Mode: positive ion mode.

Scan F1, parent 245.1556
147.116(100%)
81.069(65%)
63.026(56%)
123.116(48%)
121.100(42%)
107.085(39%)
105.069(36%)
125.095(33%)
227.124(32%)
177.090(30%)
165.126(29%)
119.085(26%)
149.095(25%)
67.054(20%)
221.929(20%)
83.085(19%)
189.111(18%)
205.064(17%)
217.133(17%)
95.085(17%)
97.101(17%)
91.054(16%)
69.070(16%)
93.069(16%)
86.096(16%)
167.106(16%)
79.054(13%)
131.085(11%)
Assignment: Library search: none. Formula: undetermined. Small ions: 125.095 C8H13O+, 123.116 C9H15+, 97.101 C7H13+, 95.085 C7H11+, 83.085 C6H11+, 81.069 C6H9+, 69.070 C5H9+, 67.054 C5H7+. Retention 4.7 min.

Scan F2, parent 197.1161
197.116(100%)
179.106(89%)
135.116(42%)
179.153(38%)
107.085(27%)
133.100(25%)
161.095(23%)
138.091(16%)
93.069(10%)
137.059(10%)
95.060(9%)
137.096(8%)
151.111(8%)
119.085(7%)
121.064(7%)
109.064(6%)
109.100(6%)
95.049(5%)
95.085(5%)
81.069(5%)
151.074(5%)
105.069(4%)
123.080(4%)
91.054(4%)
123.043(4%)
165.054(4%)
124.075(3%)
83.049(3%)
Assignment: [M+H]+ of C11H16O3, probably Loliolide, CC1(C)CC(O)CC2(C)OC(=O)C=C12. Estimated probability 0.82. Retention 4.7 min.
Peak formulas, by exact mass: 81.069 C6H9+ (C5H8O3 lost) | 91.054 C7H7+ (C4H10O3 lost) | 93.069 C7H9+ (C4H8O3 lost) | 95.049 C6H7O+ (C5H10O2 lost) | 95.085 C7H11+ (C4H6O3 lost) | 105.069 C8H9+ (C3H8O3 lost) | 107.085 C8H11+ (C3H6O3 lost) | 109.064 C7H9O+ (C4H8O2 lost) | 109.100 C8H13+ (C3H4O3 lost) | 119.085 C9H11+ (C2H6O3 lost) | 121.064 C8H9O+ (C3H8O2 lost) | 123.043 C7H7O2+ (C4H10O lost) | 123.080 C8H11O+ (C3H6O2 lost) | 133.100 C10H13+ (CH2O2 + H2O lost) | 135.116 C10H15+ (CH2O3 lost) | 137.059 C8H9O2+ (C3H8O lost) | 137.096 C9H13O+ (C2H4O2 lost) | 151.074 C9H11O2+ (C2H6O lost) | 151.111 C10H15O+ (CH2O2 lost) | 161.095 C11H13O+ (2 H2O lost) | 179.106 C11H15O2+ (H2O lost) | 197.116 precursor
Possible structures for C11H16O3 [M+H]+ (probability): Loliolide, CC1(C)CC(O)CC2(C)OC(=O)C=C12 0.82 | something else 0.18

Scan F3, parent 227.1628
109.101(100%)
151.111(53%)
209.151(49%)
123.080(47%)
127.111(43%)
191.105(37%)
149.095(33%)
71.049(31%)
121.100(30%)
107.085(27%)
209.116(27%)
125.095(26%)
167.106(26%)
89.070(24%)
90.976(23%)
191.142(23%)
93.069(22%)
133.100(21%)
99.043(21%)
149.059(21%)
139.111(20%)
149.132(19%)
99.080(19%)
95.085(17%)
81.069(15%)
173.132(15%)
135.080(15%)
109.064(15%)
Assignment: Likely formula C13H22O3 ([M+H]+, ion C13H23O3+). Estimated probability 0.86. Retention 4.7 min.
Peak formulas, by exact mass: 71.049 C4H7O+ (C9H16O2 lost) | 81.069 C6H9+ (C7H14O3 lost) | 93.069 C7H9+ (C6H14O3 lost) | 95.085 C7H11+ (C6H12O3 lost) | 99.043 C5H7O2+ (C8H16O lost) | 99.080 C6H11O+ (C7H12O2 lost) | 107.085 C8H11+ (C5H12O3 lost) | 109.064 C7H9O+ (C6H14O2 lost) | 109.101 C8H13+ (C5H10O3 lost) | 121.100 C9H13+ (C4H10O3 lost) | 123.080 C8H11O+ (C5H12O2 lost) | 125.095 C8H13O+ (C5H10O2 lost) | 127.111 C8H15O+ (C5H8O2 lost) | 133.100 C10H13+ (C3H10O3 lost) | 139.111 C9H15O+ (C4H8O2 lost) | 149.095 C10H13O+ (C3H10O2 lost) | 149.132 C11H17+ (C2H6O3 lost) | 151.111 C10H15O+ (C3H8O2 lost) | 167.106 C10H15O2+ (C3H8O lost) | 173.132 C13H17+ (3 H2O lost) | 191.142 C13H19O+ (2 H2O lost)
Possible structures for C13H22O3 [M+H]+ (probability): 6,6-dimethyl-2,5,10-undecanetrione, CC(=O)CCCC(C)(C)C(=O)CCC(C)=O 0.19 | something else 0.81

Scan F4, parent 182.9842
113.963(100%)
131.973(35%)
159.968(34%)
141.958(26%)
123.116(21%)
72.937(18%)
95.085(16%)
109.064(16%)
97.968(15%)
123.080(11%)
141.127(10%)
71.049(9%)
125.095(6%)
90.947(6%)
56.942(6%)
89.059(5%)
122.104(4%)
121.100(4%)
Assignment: Likely inorganic or metal-containing ion. Estimated probability 0.80. Retention 4.7 min.

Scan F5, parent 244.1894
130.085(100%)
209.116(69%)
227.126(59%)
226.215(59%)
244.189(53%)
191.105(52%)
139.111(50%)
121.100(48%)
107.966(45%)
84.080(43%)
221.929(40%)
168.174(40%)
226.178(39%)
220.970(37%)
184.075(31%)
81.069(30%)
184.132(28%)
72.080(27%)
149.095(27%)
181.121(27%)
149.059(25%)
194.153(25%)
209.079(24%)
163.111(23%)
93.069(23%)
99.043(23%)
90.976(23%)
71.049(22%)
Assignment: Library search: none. Formula: undetermined. Neutral losses: H2O to 226.178. Small ions: 168.174 C11H22N+, 139.111 C9H15O+, 130.085 C6H12NO2+, 99.043 C5H7O2+, 84.080 C5H10N+, 81.069 C6H9+, 72.080 C4H10N+, 71.049 C4H7O+. Commonly read as 84.080 (lysine or pipecolate immonium), though other structures fit. Retention 4.7 min.

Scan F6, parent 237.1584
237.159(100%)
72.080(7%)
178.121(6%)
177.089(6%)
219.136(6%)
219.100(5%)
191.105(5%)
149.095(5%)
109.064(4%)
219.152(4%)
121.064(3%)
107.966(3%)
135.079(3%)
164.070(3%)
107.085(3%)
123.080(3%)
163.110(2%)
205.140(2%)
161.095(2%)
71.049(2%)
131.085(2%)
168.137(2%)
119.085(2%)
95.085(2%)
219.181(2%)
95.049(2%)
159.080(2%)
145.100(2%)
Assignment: Best ion formula, uncertain: C13H21N2O2+. Estimated probability 0.72. Retention 4.7 min.
Peak formulas, by exact mass: 71.049 C4H7O+ (C9H14N2O lost) | 72.080 C4H10N+ (C9H11NO2 lost) | 95.049 C6H7O+ (C7H14N2O lost) | 95.085 C7H11+ (C6H10N2O2 lost) | 107.085 C8H11+ (C5H10N2O2 lost) | 109.064 C7H9O+ (C6H12N2O lost) | 119.085 C9H11+ (C4H10N2O2 lost) | 121.064 C8H9O+ (C5H12N2O lost) | 123.080 C8H11O+ (C5H10N2O lost) | 131.085 C10H11+ (C3H10N2O2 lost) | 135.079 C9H11O+ (C4H10N2O lost) | 145.100 C11H13+ (C2H8N2O2 lost) | 149.095 C10H13O+ (C3H8N2O lost) | 159.080 C11H11O+ (C2H10N2O lost) | 161.095 C11H13O+ (C2H8N2O lost) | 163.110 C11H15O+ (C2H6N2O lost) | 164.070 C9H10NO2+ (C4H11N lost) | 168.137 C10H18NO+ (C3H3NO lost) | 177.089 C11H13O2+ (C2H8N2 lost) | 178.121 C11H16NO+ (C2H5NO lost) | 191.105 C12H15O2+ (CH6N2 lost) | 237.159 precursor

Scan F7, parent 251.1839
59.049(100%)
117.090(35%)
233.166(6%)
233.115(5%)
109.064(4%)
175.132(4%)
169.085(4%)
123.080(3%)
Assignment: [M+H]+ of C12H26O5; best candidate, uncertain: Tetrapropylene glycol, CC(O)COC(C)COC(C)COC(C)CO. Estimated probability 0.50. Retention 4.7 min.
Peak formulas, by exact mass: 59.049 C3H7O+ (C9H20O4 lost) | 109.064 C7H9O+ (C5H18O4 lost) | 117.090 C6H13O2+ (C6H14O3 lost)
Possible structures for C12H26O5 [M+H]+ (probability): Tetrapropylene glycol, CC(O)COC(C)COC(C)COC(C)CO 0.50 | CC(O)COCC(C)OC(C)COCC(C)O 0.07 | 1-[2-[2-(2-hydroxypropoxy)propoxy]propoxy]propan-2-ol, CC(O)COCC(C)OCC(C)OCC(C)O 0.06 | 3-[3-[3-(3-hydroxypropoxy)propoxy]propoxy]propan-1-ol, OCCCOCCCOCCCOCCCO 0.04 | something else 0.33

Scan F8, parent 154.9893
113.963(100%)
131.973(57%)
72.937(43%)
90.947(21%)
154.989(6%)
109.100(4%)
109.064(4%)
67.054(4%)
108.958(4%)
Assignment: Likely inorganic or metal-containing ion. Estimated probability 0.80. Retention 4.7 min.

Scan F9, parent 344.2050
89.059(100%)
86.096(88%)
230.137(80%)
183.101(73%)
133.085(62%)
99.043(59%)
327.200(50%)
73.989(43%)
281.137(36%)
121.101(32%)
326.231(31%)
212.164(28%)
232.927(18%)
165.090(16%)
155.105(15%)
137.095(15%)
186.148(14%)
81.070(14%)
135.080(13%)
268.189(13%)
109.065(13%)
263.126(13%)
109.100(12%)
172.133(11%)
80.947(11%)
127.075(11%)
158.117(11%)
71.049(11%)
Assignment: Best ion formula, uncertain: C17H30NO6+. Estimated probability 0.79. Retention 4.8 min.
Peak formulas, by exact mass: 71.049 C4H7O+ | 81.070 C6H9+ | 86.096 C5H12N+ | 89.059 C4H9O2+ | 99.043 C5H7O2+ | 109.065 C7H9O+ | 109.100 C8H13+ | 121.101 C9H13+ | 127.075 C7H11O2+ | 133.085 C6H13O3+ | 135.080 C9H11O+ | 137.095 C9H13O+ | 155.105 C9H15O2+ (C8H15NO4 lost) | 158.117 C8H16NO2+ (C9H14O4 lost) | 165.090 C10H13O2+ (C7H17NO4 lost) | 172.133 C9H18NO2+ (C8H12O4 lost) | 183.101 C10H15O3+ (C7H15NO3 lost) | 186.148 C10H20NO2+ (C7H10O4 lost) | 230.137 C11H20NO4+ (C6H10O2 lost) | 263.126 C15H19O4+ (C2H11NO2 lost) | 268.189 C15H26NO3+ (C2H4O3 lost) | 281.137 C15H21O5+ (C2H9NO lost)

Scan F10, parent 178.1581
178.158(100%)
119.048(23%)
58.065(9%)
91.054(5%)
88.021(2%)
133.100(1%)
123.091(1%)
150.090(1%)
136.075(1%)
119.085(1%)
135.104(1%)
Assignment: Best ion formula, uncertain: C12H20N+. Retention 4.8 min.

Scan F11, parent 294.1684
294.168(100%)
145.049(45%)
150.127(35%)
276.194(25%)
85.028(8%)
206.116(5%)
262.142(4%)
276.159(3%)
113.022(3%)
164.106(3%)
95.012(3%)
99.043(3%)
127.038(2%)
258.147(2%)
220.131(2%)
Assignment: Best ion formula, uncertain: C16H24NO4+. Estimated probability 0.81. Retention 4.8 min.
Peak formulas, by exact mass: 85.028 C4H5O2+ | 95.012 C5H3O2+ (C11H21NO2 lost) | 99.043 C5H7O2+ (C11H17NO2 lost) | 113.022 C5H5O3+ (C11H19NO lost) | 127.038 C6H7O3+ (C10H17NO lost) | 145.049 C6H9O4+ (C10H15N lost) | 150.127 C10H16N+ (C6H8O4 lost) | 164.106 C10H14NO+ (C6H10O3 lost) | 206.116 C12H16NO2+ (C4H8O2 lost) | 258.147 C16H20NO2+ (2 H2O lost) | 262.142 C15H20NO3+ (CH4O lost) | 294.168 precursor

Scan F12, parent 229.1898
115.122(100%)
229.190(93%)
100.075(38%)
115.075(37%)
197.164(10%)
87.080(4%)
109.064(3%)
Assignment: Likely formula C12H24N2O2 ([M+H]+, ion C12H25N2O2+). Estimated probability 0.85. Retention 4.8 min.
Peak formulas, by exact mass: 100.075 C5H10NO+ (C7H15NO lost) | 115.075 C6H11O2+ (C6H14N2 lost) | 115.122 C6H15N2+ (C6H10O2 lost) | 197.164 C11H21N2O+ (CH4O lost) | 229.190 precursor

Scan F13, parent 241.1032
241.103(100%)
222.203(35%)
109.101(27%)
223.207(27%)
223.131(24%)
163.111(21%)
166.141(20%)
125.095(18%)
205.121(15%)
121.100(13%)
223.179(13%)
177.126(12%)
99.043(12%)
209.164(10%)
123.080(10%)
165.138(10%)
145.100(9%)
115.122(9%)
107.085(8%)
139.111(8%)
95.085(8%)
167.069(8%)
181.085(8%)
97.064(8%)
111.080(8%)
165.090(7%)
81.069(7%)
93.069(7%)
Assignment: Best ion formula, uncertain: C10H18NaO5+. Another ion of the same compound would help confirm this. Retention 4.8 min.

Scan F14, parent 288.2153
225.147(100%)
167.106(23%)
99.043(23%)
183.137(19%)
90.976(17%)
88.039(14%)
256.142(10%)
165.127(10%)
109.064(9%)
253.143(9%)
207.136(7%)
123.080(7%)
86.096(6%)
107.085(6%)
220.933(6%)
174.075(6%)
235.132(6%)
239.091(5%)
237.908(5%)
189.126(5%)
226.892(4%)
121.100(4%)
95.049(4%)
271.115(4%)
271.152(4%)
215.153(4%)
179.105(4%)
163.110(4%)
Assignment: Likely formula C15H26O4 ([M+NH4]+, ion C15H30NO4+). Estimated probability 0.81. Retention 4.9 min.
Peak formulas, by exact mass: 95.049 C6H7O+ (C9H23NO3 lost) | 99.043 C5H7O2+ (C10H23NO2 lost) | 107.085 C8H11+ (C7H19NO4 lost) | 109.064 C7H9O+ (C8H21NO3 lost) | 121.100 C9H13+ (C6H17NO4 lost) | 123.080 C8H11O+ (C7H19NO3 lost) | 174.075 C7H12NO4+ (C8H18 lost) | 183.137 C11H19O2+ (C4H11NO2 lost) | 189.126 C13H17O+ (C2H13NO3 lost) | 207.136 C13H19O2+ (C2H11NO2 lost) | 225.147 C13H21O3+ (C2H9NO lost)

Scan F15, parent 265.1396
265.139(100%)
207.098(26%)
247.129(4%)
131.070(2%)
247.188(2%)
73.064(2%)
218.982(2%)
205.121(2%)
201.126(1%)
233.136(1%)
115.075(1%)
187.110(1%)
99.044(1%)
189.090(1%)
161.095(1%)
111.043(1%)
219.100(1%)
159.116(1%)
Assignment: Likely formula C13H22O4 ([M+Na]+, ion C13H22NaO4+). Estimated probability 0.84. Retention 4.9 min.
Peak formulas, by exact mass: 73.064 C4H9O+ (C9H13NaO3 lost) | 99.044 C5H7O2+ (C8H15NaO2 lost) | 115.075 C6H11O2+ (C7H11NaO2 lost) | 131.070 C6H11O3+ (C7H11NaO lost) | 187.110 C13H15O+ (H7NaO3 lost) | 205.121 C13H17O2+ (H5NaO2 lost) | 207.098 C10H16NaO3+ (C3H6O lost) | 247.129 C13H20NaO3+ (H2O lost) | 265.139 precursor

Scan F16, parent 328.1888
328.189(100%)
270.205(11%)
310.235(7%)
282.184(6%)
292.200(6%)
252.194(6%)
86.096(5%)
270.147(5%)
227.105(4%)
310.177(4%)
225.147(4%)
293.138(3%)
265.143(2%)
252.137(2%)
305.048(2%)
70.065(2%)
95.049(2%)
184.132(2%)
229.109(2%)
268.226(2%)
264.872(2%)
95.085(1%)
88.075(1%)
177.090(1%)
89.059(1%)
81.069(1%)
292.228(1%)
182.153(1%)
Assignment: Best ion formula, uncertain: C20H26NO3+. Estimated probability 0.74. Retention 4.9 min.
Peak formulas, by exact mass: 70.065 C4H8N+ | 81.069 C6H9+ | 86.096 C5H12N+ | 88.075 C4H10NO+ | 95.049 C6H7O+ | 95.085 C7H11+ | 177.090 C11H13O2+ (C9H13NO lost) | 182.153 C11H20NO+ (C9H6O2 lost) | 184.132 C10H18NO2+ (C10H8O lost) | 225.147 C13H21O3+ (C7H5N lost) | 227.105 C15H15O2+ (C5H11NO lost) | 229.109 C14H15NO2+• | 252.137 C17H18NO+ (C3H8O2 lost) | 270.147 C17H20NO2+ (C3H6O lost) | 282.184 C19H24NO+ (CH2O2 lost) | 310.177 C20H24NO2+ (H2O lost) | 328.189 precursor

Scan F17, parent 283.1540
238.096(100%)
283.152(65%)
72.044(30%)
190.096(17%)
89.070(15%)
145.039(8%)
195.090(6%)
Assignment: Likely formula C16H18N4O ([M+H]+, ion C16H19N4O+). Estimated probability 0.88. Retention 5.0 min.
Peak formulas, by exact mass: 72.044 C3H6NO+ | 89.070 C3H9N2O+ (C13H10N2 lost) | 145.039 C8H5N2O+ (C8H14N2 lost) | 190.096 C10H12N3O+ (C6H7N lost) | 195.090 C13H11N2+ (C3H8N2O lost) | 238.096 C14H12N3O+ (C2H7N lost) | 283.152 precursor
Possible structures for C16H18N4O [M+H]+ (probability): CN(C)C(=O)NC(=Nc1ccccc1)Nc1ccccc1 (in silico) 0.19 | something else 0.81

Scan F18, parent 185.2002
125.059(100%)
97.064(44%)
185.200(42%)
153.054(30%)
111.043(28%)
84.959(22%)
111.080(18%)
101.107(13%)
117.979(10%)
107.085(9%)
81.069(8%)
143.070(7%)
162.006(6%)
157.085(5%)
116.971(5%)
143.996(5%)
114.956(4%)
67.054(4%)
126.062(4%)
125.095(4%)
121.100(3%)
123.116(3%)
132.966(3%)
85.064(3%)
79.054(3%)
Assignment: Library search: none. Formula: undetermined. Small ions: 101.107 C5H13N2+. Retention 5.0 min.

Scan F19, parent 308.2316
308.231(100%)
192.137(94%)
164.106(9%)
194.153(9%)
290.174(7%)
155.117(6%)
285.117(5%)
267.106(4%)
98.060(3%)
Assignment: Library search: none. Tentative formulas, best first: C17H30N3O2+ (67% of fragment height). Small ions: 164.106 C10H14NO+, 155.117 C8H15N2O+. Retention 5.0 min.

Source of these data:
Listed for the study as a whole: environmental samples, Synechococcus
Mass spectrometer: Q Exactive Plus
Preparation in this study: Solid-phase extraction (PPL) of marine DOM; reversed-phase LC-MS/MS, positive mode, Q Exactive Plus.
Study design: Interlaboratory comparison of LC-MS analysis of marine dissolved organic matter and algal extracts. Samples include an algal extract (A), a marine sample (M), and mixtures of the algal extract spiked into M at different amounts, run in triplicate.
Sample metadata: material: algal extract; method: positive mode MS2, Q Exactive Plus
Dataset: DOM Inter-Laboratory-LCMS-2021-Lab030
